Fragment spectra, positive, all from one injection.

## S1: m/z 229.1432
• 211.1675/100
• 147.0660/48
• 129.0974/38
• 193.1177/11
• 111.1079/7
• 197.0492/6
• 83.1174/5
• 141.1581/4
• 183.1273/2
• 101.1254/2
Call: Tentative composition C12H21O4+. A better scan would help confirm this. Some main peaks are unassigned, so the spectrum may be mixed. RT = 1095 s

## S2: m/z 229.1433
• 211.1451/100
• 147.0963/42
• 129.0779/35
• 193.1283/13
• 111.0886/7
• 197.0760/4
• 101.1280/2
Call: Ion formula C12H21O4+; adduct and structure open. A better scan would help confirm this. Some main peaks are unassigned, so the spectrum may be mixed. RT = 1094 s

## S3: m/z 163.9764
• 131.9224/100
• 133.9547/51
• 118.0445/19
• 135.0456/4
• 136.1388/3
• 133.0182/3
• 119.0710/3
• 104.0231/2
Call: Reads as inorganic or metal-containing ion. A better scan would help confirm this. RT = 1092 s

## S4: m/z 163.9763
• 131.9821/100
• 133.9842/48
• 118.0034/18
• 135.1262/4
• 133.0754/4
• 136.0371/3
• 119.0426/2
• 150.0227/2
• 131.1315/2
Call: Reads as inorganic or metal-containing ion. A better scan would help confirm this. RT = 1089 s

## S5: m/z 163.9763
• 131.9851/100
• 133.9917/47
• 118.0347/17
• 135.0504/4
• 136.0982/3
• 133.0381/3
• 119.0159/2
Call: Reads as nickel adduct ion (NiC7H6O+). A better scan would help confirm this. RT = 1088 s

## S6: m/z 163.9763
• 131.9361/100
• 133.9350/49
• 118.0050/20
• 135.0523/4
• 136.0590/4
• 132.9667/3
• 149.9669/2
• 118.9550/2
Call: Reads as inorganic or metal-containing ion. RT = 1093 s

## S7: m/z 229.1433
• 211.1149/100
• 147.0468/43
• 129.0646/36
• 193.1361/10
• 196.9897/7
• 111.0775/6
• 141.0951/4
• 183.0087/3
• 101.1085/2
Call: Tentative composition C12H21O4+. A better scan would help confirm this. Some main peaks are unassigned, so the spectrum may be mixed. RT = 1093 s

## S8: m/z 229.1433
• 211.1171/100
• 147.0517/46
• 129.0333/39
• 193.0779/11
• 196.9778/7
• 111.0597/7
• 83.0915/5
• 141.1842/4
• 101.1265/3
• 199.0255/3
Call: Tentative composition C12H21O4+. A better scan would help confirm this. Some main peaks are unassigned, so the spectrum may be mixed. RT = 1087 s

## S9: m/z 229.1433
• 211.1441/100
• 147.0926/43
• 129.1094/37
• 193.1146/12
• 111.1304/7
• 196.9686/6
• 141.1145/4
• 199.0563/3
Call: Tentative composition C12H21O4+. A better scan would help confirm this. Some main peaks are unassigned, so the spectrum may be mixed. RT = 1091 s

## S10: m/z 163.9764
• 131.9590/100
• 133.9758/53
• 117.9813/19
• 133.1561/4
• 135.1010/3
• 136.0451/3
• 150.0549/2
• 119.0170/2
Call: Reads as iron adduct ion (FeC3H8O4+). A better scan would help confirm this. RT = 1090 s

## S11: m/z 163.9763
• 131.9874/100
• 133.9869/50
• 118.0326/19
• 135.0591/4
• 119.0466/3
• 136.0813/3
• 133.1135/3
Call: Reads as nickel adduct ion (NiC7H6O+). A better scan would help confirm this. RT = 1091 s

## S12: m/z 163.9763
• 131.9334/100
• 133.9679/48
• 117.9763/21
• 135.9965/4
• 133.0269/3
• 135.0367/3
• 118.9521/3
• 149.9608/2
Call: Reads as inorganic or metal-containing ion. A better scan would help confirm this. RT = 1096 s

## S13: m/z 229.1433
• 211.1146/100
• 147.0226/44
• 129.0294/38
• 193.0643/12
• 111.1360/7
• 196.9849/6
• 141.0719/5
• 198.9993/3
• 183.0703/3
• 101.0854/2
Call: Tentative composition C12H21O4+. A better scan would help confirm this. Some main peaks are unassigned, so the spectrum may be mixed. RT = 1096 s

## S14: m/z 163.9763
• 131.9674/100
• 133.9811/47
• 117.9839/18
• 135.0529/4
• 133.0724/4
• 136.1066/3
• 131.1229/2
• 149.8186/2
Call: Reads as inorganic or metal-containing ion. A better scan would help confirm this. RT = 1087 s

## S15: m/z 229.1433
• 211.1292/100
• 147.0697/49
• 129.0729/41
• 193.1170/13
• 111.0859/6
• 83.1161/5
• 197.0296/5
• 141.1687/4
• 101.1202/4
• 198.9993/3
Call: Tentative composition C12H21O4+. A better scan would help confirm this. Some main peaks are unassigned, so the spectrum may be mixed. RT = 1089 s

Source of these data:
Organism or sample type: Homo sapiens
MS platform: LTQ Orbitrap Velos (Thermo Scientific)
Study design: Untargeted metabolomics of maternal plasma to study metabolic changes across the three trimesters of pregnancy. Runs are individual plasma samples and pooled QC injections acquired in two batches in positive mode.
Material: maternal plasma
Project: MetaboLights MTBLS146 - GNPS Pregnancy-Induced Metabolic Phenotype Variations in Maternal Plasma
